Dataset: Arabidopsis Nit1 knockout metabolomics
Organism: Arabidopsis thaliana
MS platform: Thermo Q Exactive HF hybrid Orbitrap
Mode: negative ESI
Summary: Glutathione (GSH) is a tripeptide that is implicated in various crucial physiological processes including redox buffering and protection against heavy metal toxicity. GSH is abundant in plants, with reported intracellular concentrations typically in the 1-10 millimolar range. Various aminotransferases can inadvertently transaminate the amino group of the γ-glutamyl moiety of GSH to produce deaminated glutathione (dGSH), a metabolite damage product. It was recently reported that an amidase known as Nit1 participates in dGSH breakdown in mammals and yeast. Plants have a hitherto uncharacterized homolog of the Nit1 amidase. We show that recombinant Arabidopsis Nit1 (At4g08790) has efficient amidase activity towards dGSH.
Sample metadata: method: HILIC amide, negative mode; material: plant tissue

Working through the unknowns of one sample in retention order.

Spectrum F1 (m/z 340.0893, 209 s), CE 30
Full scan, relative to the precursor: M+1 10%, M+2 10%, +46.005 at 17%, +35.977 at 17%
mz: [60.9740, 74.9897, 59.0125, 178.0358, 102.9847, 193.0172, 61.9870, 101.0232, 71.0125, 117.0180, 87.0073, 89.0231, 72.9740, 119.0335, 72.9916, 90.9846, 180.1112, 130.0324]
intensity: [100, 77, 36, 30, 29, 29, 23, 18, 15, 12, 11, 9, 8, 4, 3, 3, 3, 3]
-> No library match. Formula candidates: C12H22NO6S2- (98% of fragment height). Assuming C12H22NO6S2-: fragments: 178.0358 C6H12NOS2-, 119.0335 C4H7O4-, 117.0180 C4H5O4-, 102.9847 C3H3O2S-, 101.0232 C4H5O3-, 89.0231 C3H5O3-, 87.0073 C3H3O3-, 74.9897 C2H3OS-, 72.9740 C2HOS-, 71.0125 C3H3O2-, 60.9740 CHOS-, 59.0125 C2H3O2-. Mass differences fit C6H10O5 to 178.0358.

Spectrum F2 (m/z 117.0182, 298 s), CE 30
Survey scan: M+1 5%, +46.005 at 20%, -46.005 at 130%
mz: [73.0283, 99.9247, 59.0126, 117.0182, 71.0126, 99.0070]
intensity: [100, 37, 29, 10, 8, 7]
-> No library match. No confident formula. Mass differences fit CO2 to 73.0283.

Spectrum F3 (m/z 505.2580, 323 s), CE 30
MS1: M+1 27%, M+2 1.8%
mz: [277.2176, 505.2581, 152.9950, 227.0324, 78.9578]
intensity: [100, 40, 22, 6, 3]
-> Ion formula C24H42O9P-; adduct and structure open.

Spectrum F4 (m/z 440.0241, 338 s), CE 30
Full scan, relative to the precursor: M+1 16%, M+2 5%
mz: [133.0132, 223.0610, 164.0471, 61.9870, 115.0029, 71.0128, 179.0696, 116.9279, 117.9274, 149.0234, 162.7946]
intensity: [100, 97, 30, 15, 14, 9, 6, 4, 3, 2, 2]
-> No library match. No confident formula.

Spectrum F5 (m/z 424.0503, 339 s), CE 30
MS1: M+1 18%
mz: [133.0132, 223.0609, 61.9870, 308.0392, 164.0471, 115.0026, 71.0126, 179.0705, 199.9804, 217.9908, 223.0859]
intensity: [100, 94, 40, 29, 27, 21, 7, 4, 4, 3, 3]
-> Tentative composition C12H23ClNO9S2-. This ion alone may not settle the call.
Fragment ions: m/z 71.0126 C3H3O2-; m/z 115.0026 C4H3O4-; m/z 164.0471 C6H11ClNO2-; m/z 179.0705 C10H11O3-

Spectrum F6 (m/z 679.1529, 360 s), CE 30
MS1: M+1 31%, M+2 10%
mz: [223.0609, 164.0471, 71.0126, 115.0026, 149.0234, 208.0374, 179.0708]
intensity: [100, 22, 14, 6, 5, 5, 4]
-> Ion formula C30H31O18-; adduct and structure open.

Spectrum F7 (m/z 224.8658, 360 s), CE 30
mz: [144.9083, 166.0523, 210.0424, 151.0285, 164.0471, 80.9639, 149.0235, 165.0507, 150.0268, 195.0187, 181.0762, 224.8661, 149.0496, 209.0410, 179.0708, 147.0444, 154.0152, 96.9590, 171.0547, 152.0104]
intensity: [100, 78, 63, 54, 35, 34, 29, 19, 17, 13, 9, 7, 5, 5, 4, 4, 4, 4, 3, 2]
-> Likely inorganic or metal-containing ion. A better scan would help confirm this.

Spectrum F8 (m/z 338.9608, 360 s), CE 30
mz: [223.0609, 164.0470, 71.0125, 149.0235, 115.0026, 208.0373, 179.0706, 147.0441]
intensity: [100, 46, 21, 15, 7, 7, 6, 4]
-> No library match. No confident formula. The spectrum may be mixed.

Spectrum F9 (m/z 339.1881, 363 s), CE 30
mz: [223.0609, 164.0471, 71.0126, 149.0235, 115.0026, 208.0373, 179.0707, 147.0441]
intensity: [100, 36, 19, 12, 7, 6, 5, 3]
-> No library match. No confident formula. The spectrum may be mixed.

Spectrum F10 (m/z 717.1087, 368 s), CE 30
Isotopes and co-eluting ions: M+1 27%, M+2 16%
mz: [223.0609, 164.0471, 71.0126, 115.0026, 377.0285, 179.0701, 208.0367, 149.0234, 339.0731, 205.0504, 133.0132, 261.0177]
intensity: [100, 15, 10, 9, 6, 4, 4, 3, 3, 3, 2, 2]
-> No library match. No confident formula.

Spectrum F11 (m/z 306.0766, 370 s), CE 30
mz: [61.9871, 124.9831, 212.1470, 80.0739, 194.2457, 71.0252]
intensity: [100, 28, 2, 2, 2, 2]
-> Tentative composition C10H16N3O6S-.

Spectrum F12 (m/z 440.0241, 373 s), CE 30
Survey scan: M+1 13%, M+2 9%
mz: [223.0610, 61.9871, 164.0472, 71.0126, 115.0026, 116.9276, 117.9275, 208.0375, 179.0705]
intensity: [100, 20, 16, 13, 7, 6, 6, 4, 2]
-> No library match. Formula candidates: C18H16Cl2N3O4S- (91% of fragment height).

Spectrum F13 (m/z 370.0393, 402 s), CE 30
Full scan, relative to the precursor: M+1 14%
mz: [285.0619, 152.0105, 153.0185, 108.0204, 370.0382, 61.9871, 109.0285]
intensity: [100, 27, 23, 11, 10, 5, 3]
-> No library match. Formula candidates: C18H12NO6S- (100% of fragment height).

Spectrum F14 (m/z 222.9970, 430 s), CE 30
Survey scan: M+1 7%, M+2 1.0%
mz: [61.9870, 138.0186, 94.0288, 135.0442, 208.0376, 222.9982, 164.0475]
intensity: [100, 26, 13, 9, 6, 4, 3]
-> Tentative composition C6H4N2NaO6-. This ion alone may not settle the call.

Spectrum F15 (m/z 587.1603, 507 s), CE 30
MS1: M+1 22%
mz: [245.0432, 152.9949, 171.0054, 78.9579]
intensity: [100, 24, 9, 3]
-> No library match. Formula candidates: C18H36O19P- (94% of fragment height); C29H33O9P2- (94% of fragment height); C19H32N4O15P- (94% of fragment height). Assuming C18H36O19P-: assigned ions: 245.0432 C13H9O5-, 171.0054 C3H8O6P-, 152.9949 C3H6O5P-.

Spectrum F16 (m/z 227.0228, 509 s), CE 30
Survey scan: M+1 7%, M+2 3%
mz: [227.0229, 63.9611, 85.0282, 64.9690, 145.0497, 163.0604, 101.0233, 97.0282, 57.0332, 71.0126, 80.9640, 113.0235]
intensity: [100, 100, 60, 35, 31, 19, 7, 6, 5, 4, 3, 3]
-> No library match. Formula candidates: C6H11O7S- (100% of fragment height); C7H7N4O3S- (100% of fragment height). Assuming C6H11O7S-: fragments: 163.0604 C6H11O5-, 145.0497 C6H9O4-, 101.0233 C4H5O3-, 97.0282 C5H5O2-, 85.0282 C4H5O2-, 71.0126 C3H3O2-, 64.9690 HO2S-, 57.0332 C3H5O-. Mass differences fit C6H10O5 to 64.9690.

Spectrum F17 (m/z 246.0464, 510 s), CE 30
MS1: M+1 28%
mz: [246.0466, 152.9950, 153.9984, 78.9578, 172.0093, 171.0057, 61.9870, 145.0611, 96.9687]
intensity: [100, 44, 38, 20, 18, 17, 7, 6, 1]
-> Ion formula C6H14O8P-; adduct and structure open. What was isolated is the M+1 isotope of that ion.

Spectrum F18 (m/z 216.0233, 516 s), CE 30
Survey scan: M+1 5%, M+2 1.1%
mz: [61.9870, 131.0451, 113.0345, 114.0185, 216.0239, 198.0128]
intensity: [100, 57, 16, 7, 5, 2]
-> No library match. No confident formula.

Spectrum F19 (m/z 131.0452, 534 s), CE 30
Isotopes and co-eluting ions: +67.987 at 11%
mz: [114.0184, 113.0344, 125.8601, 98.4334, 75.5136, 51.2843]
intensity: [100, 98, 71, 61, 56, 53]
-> Ion formula C4H7N2O3-; adduct and structure open. A better scan would help confirm this. Some main peaks are unassigned, so the spectrum may be mixed.
